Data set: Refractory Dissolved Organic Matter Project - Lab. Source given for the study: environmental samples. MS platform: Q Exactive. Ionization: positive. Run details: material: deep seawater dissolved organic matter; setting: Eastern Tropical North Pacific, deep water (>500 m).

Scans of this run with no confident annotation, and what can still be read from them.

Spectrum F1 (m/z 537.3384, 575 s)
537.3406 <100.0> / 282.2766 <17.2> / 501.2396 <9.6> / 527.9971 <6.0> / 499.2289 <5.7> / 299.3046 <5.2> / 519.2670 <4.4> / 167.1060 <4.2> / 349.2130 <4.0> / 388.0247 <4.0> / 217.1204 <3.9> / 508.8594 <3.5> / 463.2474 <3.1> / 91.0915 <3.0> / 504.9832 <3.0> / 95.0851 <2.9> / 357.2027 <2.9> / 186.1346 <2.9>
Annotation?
Ion formula probably C28H50NaO8+. Another ion of the same compound would help confirm this.

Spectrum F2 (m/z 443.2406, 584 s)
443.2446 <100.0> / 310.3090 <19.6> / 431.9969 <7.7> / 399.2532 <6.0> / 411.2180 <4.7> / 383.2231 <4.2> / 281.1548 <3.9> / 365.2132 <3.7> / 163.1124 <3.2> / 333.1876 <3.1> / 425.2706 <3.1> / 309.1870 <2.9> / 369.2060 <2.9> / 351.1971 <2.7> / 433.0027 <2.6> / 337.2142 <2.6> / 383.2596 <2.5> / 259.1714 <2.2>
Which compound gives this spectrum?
No confident match or formula.

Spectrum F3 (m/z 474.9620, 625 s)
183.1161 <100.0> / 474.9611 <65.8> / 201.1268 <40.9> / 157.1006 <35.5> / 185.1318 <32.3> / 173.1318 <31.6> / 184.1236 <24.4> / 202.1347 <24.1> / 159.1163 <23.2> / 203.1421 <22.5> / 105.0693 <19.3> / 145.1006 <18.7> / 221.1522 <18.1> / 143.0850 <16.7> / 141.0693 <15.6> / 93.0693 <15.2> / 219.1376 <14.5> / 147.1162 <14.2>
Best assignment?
By mass alone: 173.1318 C13H17+, 159.1163 C12H15+, 157.1006 C12H13+, 147.1162 C11H15+, 145.1006 C11H13+, 143.0850 C11H11+, 141.0693 C11H9+, 105.0693 C8H9+, 93.0693 C7H9+.

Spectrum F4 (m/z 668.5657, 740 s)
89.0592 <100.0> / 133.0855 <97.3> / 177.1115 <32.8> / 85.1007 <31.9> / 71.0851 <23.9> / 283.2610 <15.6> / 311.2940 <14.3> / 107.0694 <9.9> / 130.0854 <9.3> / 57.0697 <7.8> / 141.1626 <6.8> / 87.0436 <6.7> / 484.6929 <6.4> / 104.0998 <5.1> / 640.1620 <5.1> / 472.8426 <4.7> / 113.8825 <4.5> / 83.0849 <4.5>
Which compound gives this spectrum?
C36H78NO9+; most likely C36H74O9 as [M+NH4]+. No structure assigned.
Possible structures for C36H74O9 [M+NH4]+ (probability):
CCCCCCCCCCOCCOCCOCCOCCOCCOCCOCCOCCOCCCCCCCCCC: 0.26
CCCCCCCCCCCCCCCCCCCCOCCOCCOCCOCCOCCOCCOCCOCCO (in silico): 0.07
something else: 0.67
Annotated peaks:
57.0697: C4H9+
71.0851: C5H11+
83.0849: C6H11+
85.1007: C6H13+
87.0436: C4H7O2+
107.0694: C4H11O3+
141.1626: C10H21+
283.2610: C18H35O2+
311.2940: C20H39O2+

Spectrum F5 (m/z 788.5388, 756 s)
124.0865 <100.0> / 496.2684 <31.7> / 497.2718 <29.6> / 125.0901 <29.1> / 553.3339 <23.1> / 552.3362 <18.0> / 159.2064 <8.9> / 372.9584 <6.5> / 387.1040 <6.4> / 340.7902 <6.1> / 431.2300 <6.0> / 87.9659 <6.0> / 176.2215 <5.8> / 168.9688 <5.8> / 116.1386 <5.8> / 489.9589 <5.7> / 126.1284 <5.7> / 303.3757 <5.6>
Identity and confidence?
By mass alone: 124.0865 C6H10N3+.

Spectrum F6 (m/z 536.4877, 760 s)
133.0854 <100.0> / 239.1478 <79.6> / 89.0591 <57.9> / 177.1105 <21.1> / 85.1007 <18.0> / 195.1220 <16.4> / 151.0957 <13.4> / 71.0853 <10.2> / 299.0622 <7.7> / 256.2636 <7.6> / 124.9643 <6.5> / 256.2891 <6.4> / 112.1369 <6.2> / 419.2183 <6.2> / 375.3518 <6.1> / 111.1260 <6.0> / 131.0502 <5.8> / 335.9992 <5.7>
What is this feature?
C30H66NO6+; most likely C30H62O6 as [M+NH4]+. No structure assigned.
Possible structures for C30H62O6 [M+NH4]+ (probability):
CCCCCCCCCCOCCOCCOCCOCCOCCOCCCCCCCCCC: 0.25
CCCCCCCCCCCCCCCCCCCCOCCOCCOCCOCCOCCO (in silico): 0.10
something else: 0.65
Annotated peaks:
71.0853: C5H11+
85.1007: C6H13+
151.0957: C6H15O4+
195.1220: C8H19O5+
239.1478: C10H23O6+

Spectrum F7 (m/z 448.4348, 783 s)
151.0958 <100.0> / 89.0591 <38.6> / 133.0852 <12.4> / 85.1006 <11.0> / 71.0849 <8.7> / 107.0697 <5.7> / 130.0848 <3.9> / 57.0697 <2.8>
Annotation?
C26H58NO4+; most likely C26H54O4 as [M+NH4]+. No structure assigned. Class: Organooxygen compounds.
Possible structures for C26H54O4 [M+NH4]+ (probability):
2-[2-(2-icosoxyethoxy)ethoxy]ethanol, CCCCCCCCCCCCCCCCCCCCOCCOCCOCCO: 0.30
1-[2-[2-(2-decoxyethoxy)ethoxy]ethoxy]decane, CCCCCCCCCCOCCOCCOCCOCCCCCCCCCC: 0.30
CC(C)CCCC(C)CCCC(C)CCCC(C)CCOCCOCCOCCO: 0.05
CC(C)CCCC(C)CCOCCOCCOCCOCCC(C)CCCC(C)C: 0.04
something else: 0.31
Annotated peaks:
71.0849: C5H11+
85.1006: C6H13+
107.0697: C4H11O3+
151.0958: C6H15O4+
